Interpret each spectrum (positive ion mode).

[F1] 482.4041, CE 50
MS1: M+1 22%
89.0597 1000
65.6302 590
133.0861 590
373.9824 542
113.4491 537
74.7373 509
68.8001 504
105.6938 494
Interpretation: Ion formula C25H56NO7+; adduct and structure open. This scan alone may not settle the call. Much of the strong signal is not assigned to this ion. tR 2.3 min.

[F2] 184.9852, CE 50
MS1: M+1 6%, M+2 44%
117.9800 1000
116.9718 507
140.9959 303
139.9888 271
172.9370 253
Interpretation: Likely inorganic or metal-containing ion. (p = 0.65). tR 2.3 min.

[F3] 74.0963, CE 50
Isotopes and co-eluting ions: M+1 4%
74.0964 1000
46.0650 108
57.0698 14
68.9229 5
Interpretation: Ion formula C4H12N+; adduct and structure open. Possibly formed in the source. (p = 1.00). tR 2.4 min.
Peak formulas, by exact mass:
- 46.0650: C2H8N+ (C2H4 lost)
- 57.0698: C4H9+ (NH3 lost)
- 74.0964: precursor

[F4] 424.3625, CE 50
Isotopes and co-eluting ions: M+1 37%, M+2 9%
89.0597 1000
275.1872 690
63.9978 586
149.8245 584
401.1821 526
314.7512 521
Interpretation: Best ion formula, uncertain: C22H50NO6+. This scan alone may not settle the call. Much of the strong signal is not assigned to this ion. tR 2.4 min.

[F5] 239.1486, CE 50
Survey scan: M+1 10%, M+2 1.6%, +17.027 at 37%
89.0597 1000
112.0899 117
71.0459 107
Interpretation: Ion formula C10H23O6+; adduct and structure open. (p = 0.98). tR 2.4 min.
Peak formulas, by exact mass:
- 89.0597: C4H9O2+ (C6H14O4 lost)
Chance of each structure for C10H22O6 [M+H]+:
- pentaethylene glycol, OCCOCCOCCOCCOCCO: 30%
- none of these: 70%

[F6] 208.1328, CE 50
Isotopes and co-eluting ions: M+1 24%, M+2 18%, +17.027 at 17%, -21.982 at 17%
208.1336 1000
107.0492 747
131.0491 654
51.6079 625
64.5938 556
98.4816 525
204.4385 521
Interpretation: Ion formula C12H18NO2+; adduct and structure open. tR 2.3 min.

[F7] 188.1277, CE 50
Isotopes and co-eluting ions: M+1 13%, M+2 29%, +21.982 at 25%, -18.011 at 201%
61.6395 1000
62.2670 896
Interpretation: Best ion formula, uncertain: C9H18NO3+. This scan alone may not settle the call. Much of the strong signal is not assigned to this ion. tR 2.4 min.

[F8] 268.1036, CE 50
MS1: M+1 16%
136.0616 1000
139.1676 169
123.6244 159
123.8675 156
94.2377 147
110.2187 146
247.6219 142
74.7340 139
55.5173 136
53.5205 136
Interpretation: Ion formula C10H14N5O4+; adduct and structure open. Much of the strong signal is not assigned to this ion. tR 2.4 min.

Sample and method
Species: Homo sapiens (uninfected)
Mass spectrometer: Thermo Orbitrap Exploris 240
Dose: 41 µM
Time: 8 h
Material: red blood cells
Health: uninfected
Run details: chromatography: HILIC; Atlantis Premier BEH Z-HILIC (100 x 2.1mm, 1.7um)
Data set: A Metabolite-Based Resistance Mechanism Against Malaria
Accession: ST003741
